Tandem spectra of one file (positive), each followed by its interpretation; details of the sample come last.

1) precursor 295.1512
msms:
  67.0545: 21  # C5H7+
  69.0702: 16
  71.0494: 172  # C4H7O+
  81.0700: 32  # C6H9+
  83.0856: 30  # C6H11+
  93.0699: 47  # C7H9+
  95.0492: 16
  95.0855: 125  # C7H11+
  107.0855: 59  # C8H11+
  109.1012: 29  # C8H13+
  133.1012: 16
  135.1168: 157  # C10H15+
  153.1274: 206  # C10H17O+
  175.1102: 58  # C10H16NaO+
  213.1483: 22  # C12H21O3+ (C2H3NaO2 lost)
  235.1306: 473  # C12H20NaO3+ (C2H4O2 lost)
  236.1339: 31
  291.1378: 28
  295.1511: 999  # C14H24NaO5+ precursor
Ion C14H24NaO5+, likely [M+Na]+ of C14H24O5; structure open. A better scan would help confirm this. Observed at 4.5 min.

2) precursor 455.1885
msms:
  81.0701: 100  # C6H9+
  89.0598: 94  # C4H9O2+
  93.0699: 133  # C7H9+
  95.0856: 148  # C7H11+
  105.0699: 115  # C8H9+
  107.0856: 78  # C8H11+
  109.1011: 70  # C8H13+
  119.0856: 138  # C9H11+
  121.1013: 58  # C9H13+
  131.0855: 85  # C10H11+
  133.0863: 61
  133.1012: 431
  145.1012: 49  # C11H13+
  147.1170: 125  # C11H15+
  157.1011: 69  # C12H13+
  175.1118: 230  # C12H15O+
  193.1225: 140  # C12H17O2+
  215.1046: 227  # C12H16NaO2+
  275.1252: 344  # C14H20NaO4+
  335.1463: 423  # C16H24NaO6+
  395.1677: 473  # C18H28NaO8+ (C2H4O2 lost)
  455.1880: 999  # C20H32NaO10+ precursor
Ion C20H32NaO10+, likely [M+Na]+ of C20H32O10; structure open. Observed at 4.5 min.
Ranked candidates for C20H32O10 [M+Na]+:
  5,6,7,8-tetraacetyloxydodecanoic acid, CCCCC(OC(C)=O)C(OC(C)=O)C(OC(C)=O)C(CCCC(=O)O)OC(C)=O: 0.20
  none of these: 0.80

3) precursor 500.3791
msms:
  57.0339: 84  # C3H5O+
  59.0496: 999  # C3H7O+
  115.0753: 46  # C6H11O2+
  117.0910: 386  # C6H13O2+
  175.1329: 153  # C9H19O3+
  233.1747: 47  # C12H25O4+
Likely PPG (8), CC(O)COC(C)COC(C)COC(C)COC(C)COC(C)COC(C)COC(C)CO (C24H50O9, [M+NH4]+). Class: Organooxygen compounds. Observed at 4.5 min.
Ranked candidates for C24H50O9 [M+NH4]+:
  PPG (8), CC(O)COC(C)COC(C)COC(C)COC(C)COC(C)COC(C)COC(C)CO: 0.72
  CC(O)COC(C)COC(C)COC(C)COCC(C)OCC(C)OCC(C)OCC(C)O: 0.06
  none of these: 0.22

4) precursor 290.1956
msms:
  67.0546: 42  # C5H7+
  69.0702: 31
  71.0494: 693  # C4H7O+
  81.0700: 68  # C6H9+
  83.0857: 99  # C6H11+
  93.0699: 137  # C7H9+
  95.0855: 631  # C7H11+
  97.0648: 55  # C6H9O+
  107.0855: 202  # C8H11+
  109.1012: 98  # C8H13+
  135.1168: 599  # C10H15+
  136.1201: 32
  153.1275: 999  # C10H17O+
  154.1308: 48
  213.1485: 227  # C12H21O3+ (C2H7NO2 lost)
Ion C14H28NO5+, likely [M+NH4]+ of C14H24O5; structure open. Observed at 4.6 min.

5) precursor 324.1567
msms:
  55.0547: 11  # C4H7+
  69.0702: 12  # C5H9+
  81.0700: 18  # C6H9+
  83.0855: 11  # C6H11+
  86.0964: 12  # C5H12N+
  93.0698: 13  # C7H9+
  95.0857: 20  # C7H11+
  105.0699: 8  # C8H9+
  107.0857: 15  # C8H11+
  109.1012: 13  # C8H13+
  119.0856: 8  # C9H11+
  121.1011: 10  # C9H13+
  133.1009: 8
  145.1011: 9  # C11H13+
  324.1562: 999  # C15H27KNO4+ precursor
Ion formula probably C15H27KNO4+. This ion alone may not settle the call. Observed at 4.6 min.

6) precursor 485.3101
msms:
  57.0340: 40  # C3H5O+
  59.0496: 400  # C3H7O+
  60.0529: 59
  67.0546: 19  # C5H7+
  81.0700: 41  # C6H9+
  84.0809: 21
  87.0442: 26  # C4H7O2+
  89.0597: 72  # C4H9O2+
  93.0700: 22  # C7H9+
  95.0852: 26  # C7H11+
  105.0702: 20  # C8H9+
  107.0856: 30  # C8H11+
  109.1011: 29  # C8H13+
  115.0754: 28  # C6H11O2+
  117.0910: 92  # C6H13O2+
  118.0942: 34
  121.1013: 24  # C9H13+
  133.0858: 30
  142.9387: 30
  175.1328: 24  # C9H19O3+
  447.3466: 18
  485.3081: 999  # C26H45O8+ precursor
Ion formula probably C26H45O8+. This spectrum alone may not be enough to confirm it. Observed at 4.6 min.

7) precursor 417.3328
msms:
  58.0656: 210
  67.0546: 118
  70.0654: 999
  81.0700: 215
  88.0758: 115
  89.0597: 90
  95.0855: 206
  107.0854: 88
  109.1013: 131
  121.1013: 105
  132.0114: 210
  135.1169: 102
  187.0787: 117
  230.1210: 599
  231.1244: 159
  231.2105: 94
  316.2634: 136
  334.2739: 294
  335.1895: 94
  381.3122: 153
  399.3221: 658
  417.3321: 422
Neutral losses: H2O to 399.3221, 2 H2O to 381.3122. Small ions: 135.1169 C10H15+, 121.1013 C9H13+, 109.1013 C8H13+, 107.0854 C8H11+, 95.0855 C7H11+, 89.0597 C4H9O2+, 88.0758 C4H10NO+, 81.0700 C6H9+, 70.0654 C4H8N+, 67.0546 C5H7+, 58.0656 C3H8N+. Observed at 4.6 min.

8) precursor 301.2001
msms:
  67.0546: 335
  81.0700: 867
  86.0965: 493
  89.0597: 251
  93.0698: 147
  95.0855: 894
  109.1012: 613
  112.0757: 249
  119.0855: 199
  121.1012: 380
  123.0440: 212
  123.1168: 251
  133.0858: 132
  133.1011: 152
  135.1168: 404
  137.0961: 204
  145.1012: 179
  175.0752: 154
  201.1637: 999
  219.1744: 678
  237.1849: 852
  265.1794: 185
Neutral losses: 2 H2O to 265.1794, CH2O2 + H2O to 237.1849. Small ions: 145.1012 C11H13+, 137.0961 C9H13O+, 135.1168 C10H15+, 123.1168 C9H15+, 121.1012 C9H13+, 119.0855 C9H11+, 112.0757 C6H10NO+, 109.1012 C8H13+, 95.0855 C7H11+, 93.0698 C7H9+, 89.0597 C4H9O2+, 86.0965 C5H12N+, 81.0700 C6H9+, 67.0546 C5H7+. Observed at 4.6 min.

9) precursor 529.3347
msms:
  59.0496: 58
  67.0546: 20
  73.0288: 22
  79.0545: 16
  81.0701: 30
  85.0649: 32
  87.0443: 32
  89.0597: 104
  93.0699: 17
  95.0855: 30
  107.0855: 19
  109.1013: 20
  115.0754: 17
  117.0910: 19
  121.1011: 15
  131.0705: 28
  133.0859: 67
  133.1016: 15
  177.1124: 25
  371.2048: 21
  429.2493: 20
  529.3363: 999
Small ions: 131.0705 C6H11O3+, 121.1011 C9H13+, 117.0910 C6H13O2+, 115.0754 C6H11O2+, 109.1013 C8H13+, 107.0855 C8H11+, 95.0855 C7H11+, 93.0699 C7H9+, 89.0597 C4H9O2+, 87.0443 C4H7O2+, 85.0649 C5H9O+, 81.0701 C6H9+, 79.0545 C6H7+, 73.0288 C3H5O2+, 67.0546 C5H7+, 59.0496 C3H7O+. Observed at 4.6 min.

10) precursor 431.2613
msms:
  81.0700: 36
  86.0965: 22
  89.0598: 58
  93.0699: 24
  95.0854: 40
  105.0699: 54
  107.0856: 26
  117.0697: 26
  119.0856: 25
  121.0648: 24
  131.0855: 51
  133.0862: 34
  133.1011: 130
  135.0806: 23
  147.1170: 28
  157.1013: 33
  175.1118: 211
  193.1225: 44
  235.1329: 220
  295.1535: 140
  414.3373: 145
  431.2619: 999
Small ions: 157.1013 C12H13+, 147.1170 C11H15+, 135.0806 C9H11O+, 131.0855 C10H11+, 121.0648 C8H9O+, 119.0856 C9H11+, 117.0697 C9H9+, 107.0856 C8H11+, 105.0699 C8H9+, 95.0854 C7H11+, 93.0699 C7H9+, 89.0598 C4H9O2+, 86.0965 C5H12N+, 81.0700 C6H9+. Observed at 4.6 min.

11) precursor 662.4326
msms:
  71.0858: 33
  87.0442: 30
  89.0598: 202  # C4H9O2+ (*CCOCCO)
  133.0859: 113
  143.1068: 999  # C8H15O2+ (*CCOC(=O)CCCCC)
  144.1101: 33
Likely CCCCCC(=O)OCCOCCOCCOCCOCCOCCOCCOCCOCCOCCOCCOCCO (C30H60O14, [M+NH4]+). Class: Fatty Acyls. Observed at 4.6 min.
Ranked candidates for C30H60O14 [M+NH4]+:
  CCCCCC(=O)OCCOCCOCCOCCOCCOCCOCCOCCOCCOCCOCCOCCO: 0.74
  none of these: 0.26

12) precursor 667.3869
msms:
  55.0547: 16  # C4H7+
  67.0546: 43  # C5H7+
  71.0494: 21  # C4H7O+
  73.0288: 49  # C3H5O2+
  79.0544: 44  # C6H7+
  81.0700: 24  # C6H9+
  83.0493: 37  # C5H7O+
  87.0442: 101  # C4H7O2+
  89.0598: 265  # C4H9O2+
  93.0697: 22  # C7H9+
  95.0856: 50  # C7H11+
  102.0675: 16
  105.0700: 38  # C8H9+
  117.0700: 16  # C9H9+
  121.1016: 20  # C9H13+
  126.0915: 15
  131.0861: 19  # C10H11+
  133.0862: 138
  145.1011: 20  # C11H13+
  147.1176: 16  # C11H15+
  177.1117: 43  # C8H17O4+
  667.3887: 999  # C30H60NaO14+ precursor
[M+Na]+ of C30H60O14; best candidate, uncertain: CCCCCC(=O)OCCOCCOCCOCCOCCOCCOCCOCCOCCOCCOCCOCCO. This ion alone may not settle the call. Observed at 4.6 min.

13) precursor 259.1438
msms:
  55.0548: 91  # C4H7+
  56.9653: 116
  67.0546: 121  # C5H7+
  69.0702: 105  # C5H9+
  81.0700: 151  # C6H9+
  83.0493: 128  # C5H7O+
  83.0858: 68  # C6H11+
  86.0964: 134  # C5H12N+
  93.0699: 107  # C7H9+
  95.0855: 163  # C7H11+
  107.0856: 94  # C8H11+
  109.1010: 108  # C8H13+
  113.0599: 105  # C6H9O2+
  121.1011: 73  # C9H13+
  122.0602: 81  # C7H8NO+
  139.1118: 375  # C9H15O+
  231.1263: 76  # C14H17NO2+•
  231.1490: 747  # C14H19N2O+ (CO lost)
  234.9517: 103
  235.9511: 335
  236.9485: 262
  259.1453: 999  # C15H19N2O2+ precursor
The ion is C15H19N2O2+. A better scan would help confirm this. Observed at 4.6 min.

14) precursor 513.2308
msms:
  67.0546: 116  # C5H7+
  79.0544: 121  # C6H7+
  81.0701: 187  # C6H9+
  83.0493: 683  # C5H7O+
  89.0598: 164  # C4H9O2+
  91.0542: 159  # C7H7+
  93.0699: 173  # C7H9+
  95.0856: 151  # C7H11+
  105.0700: 172  # C8H9+
  107.0855: 148  # C8H11+
  117.0699: 190  # C9H9+
  119.0856: 211  # C9H11+
  131.0856: 333  # C10H11+
  133.1011: 87
  145.1013: 355  # C11H13+
  147.1169: 410  # C11H15+
  173.1325: 208  # C13H17+
  191.1430: 393  # C13H19O+
  333.1674: 162  # C17H26NaO5+
  393.1882: 266  # C19H30NaO7+
  453.2093: 605  # C21H34NaO9+ (C2H4O2 lost)
  513.2294: 999  # C23H38NaO11+ precursor
Ion C23H38NaO11+, likely [M+Na]+ of C23H38O11; structure open. This ion alone may not settle the call. Observed at 4.6 min.

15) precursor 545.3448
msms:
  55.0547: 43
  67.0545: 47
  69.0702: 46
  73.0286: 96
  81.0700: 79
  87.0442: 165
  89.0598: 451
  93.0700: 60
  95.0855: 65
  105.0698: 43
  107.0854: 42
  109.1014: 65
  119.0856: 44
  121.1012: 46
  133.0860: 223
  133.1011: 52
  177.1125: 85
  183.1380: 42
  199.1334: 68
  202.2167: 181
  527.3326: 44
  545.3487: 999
Small ions: 121.1012 C9H13+, 119.0856 C9H11+, 109.1014 C8H13+, 107.0854 C8H11+, 105.0698 C8H9+, 95.0855 C7H11+, 93.0700 C7H9+, 89.0598 C4H9O2+, 87.0442 C4H7O2+, 81.0700 C6H9+, 73.0286 C3H5O2+, 69.0702 C5H9+, 67.0545 C5H7+, 55.0547 C4H7+. Tentative formulas, best first: C27H49N2O9+ 0.13. Observed at 4.7 min.

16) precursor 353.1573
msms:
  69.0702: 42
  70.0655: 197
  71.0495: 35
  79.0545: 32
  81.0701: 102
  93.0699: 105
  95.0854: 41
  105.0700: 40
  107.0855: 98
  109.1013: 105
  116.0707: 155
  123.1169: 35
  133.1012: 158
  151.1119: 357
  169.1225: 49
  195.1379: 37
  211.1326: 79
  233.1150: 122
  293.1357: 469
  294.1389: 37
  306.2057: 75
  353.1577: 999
Neutral losses: C2H4O2 to 293.1357. Small ions: 169.1225 C10H17O2+, 151.1119 C10H15O+, 123.1169 C9H15+, 116.0707 C5H10NO2+, 109.1013 C8H13+, 107.0855 C8H11+, 105.0700 C8H9+, 95.0854 C7H11+, 93.0699 C7H9+, 81.0701 C6H9+, 79.0545 C6H7+, 71.0495 C4H7O+, 70.0655 C4H8N+, 69.0702 C5H9+. Observed at 4.7 min.

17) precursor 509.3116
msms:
  67.0546: 102  # C5H7+
  81.0700: 175  # C6H9+
  83.0493: 999  # C5H7O+
  85.0649: 823  # C5H9O+
  89.0598: 256
  93.0700: 130  # C7H9+
  95.0855: 175  # C7H11+
  99.0804: 85  # C6H11O+
  105.0699: 99  # C8H9+
  107.0856: 125  # C8H11+
  109.1012: 106  # C8H13+
  111.0805: 126  # C7H11O+
  119.0856: 116  # C9H11+
  121.1012: 84  # C9H13+
  131.0855: 134  # C10H11+
  133.0861: 106
  133.1014: 95
  145.1013: 160  # C11H13+
  147.1170: 154  # C11H15+
  173.1327: 154  # C13H17+
  191.1432: 305  # C13H19O+
  449.2900: 137  # C26H41O6+ (C2H4O2 lost)
Ion formula probably C28H45O8+. Observed at 4.7 min.

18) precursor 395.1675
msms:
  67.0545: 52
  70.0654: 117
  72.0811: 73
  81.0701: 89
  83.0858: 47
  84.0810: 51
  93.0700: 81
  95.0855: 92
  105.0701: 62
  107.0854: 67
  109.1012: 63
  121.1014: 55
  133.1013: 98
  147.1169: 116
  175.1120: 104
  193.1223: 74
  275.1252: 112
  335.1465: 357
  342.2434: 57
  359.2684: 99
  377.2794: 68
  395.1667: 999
Neutral losses: C2H4O2 to 335.1465. Small ions: 147.1169 C11H15+, 121.1014 C9H13+, 109.1012 C8H13+, 107.0854 C8H11+, 105.0701 C8H9+, 95.0855 C7H11+, 93.0700 C7H9+, 84.0810 C5H10N+, 83.0858 C6H11+, 81.0701 C6H9+, 72.0811 C4H10N+, 70.0654 C4H8N+, 67.0545 C5H7+. Observed at 4.7 min.

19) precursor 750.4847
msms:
  71.0858: 35
  79.0545: 39
  81.0337: 39
  81.0701: 40  # C6H9+
  87.0442: 91  # C4H7O2+
  89.0597: 346  # C4H9O2+
  91.0543: 34
  93.0699: 49  # C7H9+
  95.0491: 36
  95.0855: 34
  131.0857: 32
  133.0860: 197
  143.1067: 999  # C8H15O2+
  144.1101: 34
  177.1124: 39
  202.2168: 42  # C12H28NO+
Ion C34H72NO16+, likely [M+NH4]+ of C34H68O16; structure open. Observed at 4.7 min.
Ranked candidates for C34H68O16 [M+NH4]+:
  CCCCCC(=O)OCCOCCOCCOCCOCCOCCOCCOCCOCCOCCOCCOCCOCCOCCO (in silico): 0.20
  none of these: 0.80

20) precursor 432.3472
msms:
  81.0682: 56
  84.0790: 35
  89.0579: 102
  95.0836: 41
  105.0679: 37
  109.0991: 56
  112.0735: 208
  119.0834: 37
  133.0837: 73
  140.1047: 47
  143.1043: 48
  145.0990: 34
  147.1145: 44
  159.1147: 31
  161.1303: 37
  162.1254: 60
  175.1117: 71  # C12H15O+
  235.1327: 37
  273.2206: 35
  414.3370: 999  # C27H44NO2+ (H2O lost)
  415.3402: 130
  432.3478: 448  # C27H46NO3+ precursor
Ion C27H46NO3+, likely [M+H]+ of C27H45NO3; structure open. Class: Steroids and steroid derivatives. A better scan would help confirm this. Observed at 4.7 min.
Ranked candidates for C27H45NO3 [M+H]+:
  CC(CCC(=O)NC1CC1)C1CCC2C3CCC4CC(O)CCC4(C)C3CC(O)C12C: 0.12
  Peimine, CC1CCC2N(C1)CC1C3CC4C(CC(O)C5CC(O)CCC54C)C3CCC1C2(C)O: 0.03
  none of these: 0.85

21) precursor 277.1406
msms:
  55.0547: 129  # C4H7+
  57.0704: 41  # C4H9+
  61.0111: 75
  67.0546: 62  # C5H7+
  69.0702: 248  # C5H9+
  81.0700: 104  # C6H9+
  83.0857: 192  # C6H11+
  93.0699: 82  # C7H9+
  95.0855: 166  # C7H11+
  97.1012: 172  # C7H13+
  107.0856: 62  # C8H11+
  109.1012: 102  # C8H13+
  111.1168: 70  # C8H15+
  119.0856: 47  # C9H11+
  121.1012: 83  # C9H13+
  133.1012: 47
  135.1169: 55  # C10H15+
  175.1481: 44  # C13H19+
  231.1775: 56
  259.1725: 999
  260.1760: 54
  277.1406: 103  # C14H22NaO4+ precursor
Ion C14H22NaO4+, likely [M+Na]+ of C14H22O4; structure open. A better scan would help confirm this. Observed at 4.7 min.

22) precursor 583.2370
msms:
  79.0545: 138  # C6H7+
  81.0700: 175  # C6H9+
  87.0441: 125  # C4H7O2+
  89.0597: 409  # C4H9O2+
  91.0543: 135  # C7H7+
  95.0491: 475  # C6H7O+
  105.0700: 139  # C8H9+
  117.0699: 308  # C9H9+
  119.0853: 129  # C9H11+
  131.0856: 166  # C10H11+
  133.0858: 234
  143.0856: 999  # C11H11+
  155.0856: 135  # C12H11+
  157.1011: 119  # C12H13+
  159.1170: 228  # C12H15+
  183.1170: 149  # C14H15+
  201.1273: 440  # C14H17O+
  343.1526: 220  # C18H24NaO5+
  403.1743: 238  # C20H28NaO7+
  463.1935: 313  # C22H32NaO9+
  523.2142: 545  # C24H36NaO11+ (C2H4O2 lost)
  583.2354: 687  # C26H40NaO13+ precursor
Ion formula probably C26H40NaO13+. Observed at 4.7 min.

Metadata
Species: Homo sapiens
Mass spectrometer: Q Exactive
Study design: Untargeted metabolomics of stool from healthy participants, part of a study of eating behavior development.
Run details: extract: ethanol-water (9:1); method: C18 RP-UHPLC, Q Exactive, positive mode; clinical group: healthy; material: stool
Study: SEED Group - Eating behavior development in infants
Keywords: Metabolomics
